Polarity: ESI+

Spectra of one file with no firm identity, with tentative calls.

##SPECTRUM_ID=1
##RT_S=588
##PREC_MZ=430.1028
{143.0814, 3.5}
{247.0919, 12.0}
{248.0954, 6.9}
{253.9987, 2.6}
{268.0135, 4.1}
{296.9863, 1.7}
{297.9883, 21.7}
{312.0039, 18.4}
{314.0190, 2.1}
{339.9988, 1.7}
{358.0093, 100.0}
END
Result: No confident match or formula.

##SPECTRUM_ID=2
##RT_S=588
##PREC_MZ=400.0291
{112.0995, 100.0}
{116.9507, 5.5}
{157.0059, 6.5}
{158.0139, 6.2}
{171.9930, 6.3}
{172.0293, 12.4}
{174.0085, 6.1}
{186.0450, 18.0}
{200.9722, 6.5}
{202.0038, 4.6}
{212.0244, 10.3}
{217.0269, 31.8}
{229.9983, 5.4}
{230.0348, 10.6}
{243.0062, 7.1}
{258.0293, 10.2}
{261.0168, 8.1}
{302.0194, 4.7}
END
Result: Formula candidates: C10H16N3O10P2+ (score 0.09, explains 96%).

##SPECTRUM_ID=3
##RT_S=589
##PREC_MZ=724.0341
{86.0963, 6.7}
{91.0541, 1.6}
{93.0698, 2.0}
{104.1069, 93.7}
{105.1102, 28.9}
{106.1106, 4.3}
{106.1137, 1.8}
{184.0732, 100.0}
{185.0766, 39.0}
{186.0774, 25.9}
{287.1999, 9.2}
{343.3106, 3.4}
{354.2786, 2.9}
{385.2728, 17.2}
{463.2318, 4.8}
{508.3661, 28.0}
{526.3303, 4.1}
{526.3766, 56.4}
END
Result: Small ions: 104.1069 C5H14NO+, 86.0963 C5H12N+.

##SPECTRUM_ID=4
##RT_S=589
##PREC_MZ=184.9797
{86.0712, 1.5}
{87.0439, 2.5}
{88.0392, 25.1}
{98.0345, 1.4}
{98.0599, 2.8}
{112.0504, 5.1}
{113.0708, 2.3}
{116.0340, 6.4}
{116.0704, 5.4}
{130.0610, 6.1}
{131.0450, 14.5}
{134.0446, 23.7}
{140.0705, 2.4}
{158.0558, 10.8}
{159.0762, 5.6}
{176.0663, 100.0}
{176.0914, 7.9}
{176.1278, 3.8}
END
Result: Unknown.

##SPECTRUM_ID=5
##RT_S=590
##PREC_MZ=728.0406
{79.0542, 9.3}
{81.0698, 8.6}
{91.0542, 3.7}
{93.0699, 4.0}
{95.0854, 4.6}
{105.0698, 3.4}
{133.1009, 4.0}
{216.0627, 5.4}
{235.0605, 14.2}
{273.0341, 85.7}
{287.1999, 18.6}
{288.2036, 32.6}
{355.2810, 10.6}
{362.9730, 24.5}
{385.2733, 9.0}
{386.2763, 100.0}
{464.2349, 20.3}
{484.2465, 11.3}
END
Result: Small ions: 81.0698 C6H9+, 79.0542 C6H7+.

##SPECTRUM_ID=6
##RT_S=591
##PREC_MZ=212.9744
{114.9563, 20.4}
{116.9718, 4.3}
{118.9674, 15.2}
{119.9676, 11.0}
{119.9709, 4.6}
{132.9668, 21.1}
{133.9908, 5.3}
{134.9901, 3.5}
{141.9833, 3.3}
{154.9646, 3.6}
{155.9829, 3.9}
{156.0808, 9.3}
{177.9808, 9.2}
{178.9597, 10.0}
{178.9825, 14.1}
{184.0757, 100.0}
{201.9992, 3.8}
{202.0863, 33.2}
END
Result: Reads as inorganic or metal-containing ion. (p = 0.65)

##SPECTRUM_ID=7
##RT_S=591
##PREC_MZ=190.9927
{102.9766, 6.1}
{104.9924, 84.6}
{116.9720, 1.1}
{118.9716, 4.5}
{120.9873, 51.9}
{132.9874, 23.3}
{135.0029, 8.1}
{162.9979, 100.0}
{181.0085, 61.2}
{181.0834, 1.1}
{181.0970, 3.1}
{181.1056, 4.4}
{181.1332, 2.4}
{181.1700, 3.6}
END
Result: Mass differences fit CO to 162.9979, C3H2O3 to 104.9924.

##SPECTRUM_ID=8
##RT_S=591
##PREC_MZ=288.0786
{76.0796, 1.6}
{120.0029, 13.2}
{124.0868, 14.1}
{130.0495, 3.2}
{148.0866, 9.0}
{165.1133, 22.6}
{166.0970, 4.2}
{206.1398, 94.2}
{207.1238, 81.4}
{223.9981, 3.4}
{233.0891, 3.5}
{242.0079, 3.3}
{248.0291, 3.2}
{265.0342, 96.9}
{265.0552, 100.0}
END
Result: Small ions: 148.0866 C8H10N3+, 124.0868 C6H10N3+.

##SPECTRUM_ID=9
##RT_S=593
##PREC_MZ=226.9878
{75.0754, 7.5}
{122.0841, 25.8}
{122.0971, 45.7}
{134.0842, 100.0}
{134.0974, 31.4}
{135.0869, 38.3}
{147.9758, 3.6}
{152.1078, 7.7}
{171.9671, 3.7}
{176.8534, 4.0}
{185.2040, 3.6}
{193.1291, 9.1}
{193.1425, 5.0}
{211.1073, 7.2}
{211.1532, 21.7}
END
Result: Unknown.

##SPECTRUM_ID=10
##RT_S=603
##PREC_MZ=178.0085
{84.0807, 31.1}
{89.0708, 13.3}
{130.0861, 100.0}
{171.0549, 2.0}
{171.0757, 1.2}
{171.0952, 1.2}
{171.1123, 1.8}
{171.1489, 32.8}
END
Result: No confident match or formula.

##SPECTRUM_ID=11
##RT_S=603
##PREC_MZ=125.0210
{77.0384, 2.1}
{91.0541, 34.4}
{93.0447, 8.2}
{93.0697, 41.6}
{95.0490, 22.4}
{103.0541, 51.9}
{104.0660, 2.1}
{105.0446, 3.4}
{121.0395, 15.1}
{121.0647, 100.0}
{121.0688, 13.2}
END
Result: Unassigned.

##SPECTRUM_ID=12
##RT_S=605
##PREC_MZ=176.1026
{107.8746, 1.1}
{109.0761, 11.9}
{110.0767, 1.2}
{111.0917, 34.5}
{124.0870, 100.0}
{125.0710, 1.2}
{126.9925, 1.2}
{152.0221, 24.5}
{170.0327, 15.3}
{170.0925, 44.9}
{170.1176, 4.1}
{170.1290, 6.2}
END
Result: Small ions: 111.0917 C6H11N2+, 109.0761 C6H9N2+.

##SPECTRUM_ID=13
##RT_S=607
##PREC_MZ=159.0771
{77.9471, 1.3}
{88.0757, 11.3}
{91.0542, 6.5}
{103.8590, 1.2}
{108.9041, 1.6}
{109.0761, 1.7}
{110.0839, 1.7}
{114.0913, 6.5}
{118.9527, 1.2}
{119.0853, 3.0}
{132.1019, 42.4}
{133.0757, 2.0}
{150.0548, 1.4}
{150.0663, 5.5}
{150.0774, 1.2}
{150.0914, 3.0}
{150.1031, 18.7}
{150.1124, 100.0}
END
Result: Small ions: 91.0542 C7H7+, 88.0757 C4H10NO+.

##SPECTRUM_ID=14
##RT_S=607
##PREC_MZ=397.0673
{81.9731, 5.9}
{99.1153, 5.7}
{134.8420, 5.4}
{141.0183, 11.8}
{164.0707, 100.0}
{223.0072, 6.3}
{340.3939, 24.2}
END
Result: Formula candidates: C14H18N2NaO8S+ (score 0.32, explains 66%).

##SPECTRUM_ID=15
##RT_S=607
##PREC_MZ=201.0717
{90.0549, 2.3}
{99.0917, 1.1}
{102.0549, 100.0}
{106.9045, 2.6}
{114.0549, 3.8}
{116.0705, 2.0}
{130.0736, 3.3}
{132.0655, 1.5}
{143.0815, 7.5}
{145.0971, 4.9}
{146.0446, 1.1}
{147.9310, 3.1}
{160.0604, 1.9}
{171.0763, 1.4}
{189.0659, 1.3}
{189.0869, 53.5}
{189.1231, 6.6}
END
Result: Unknown.
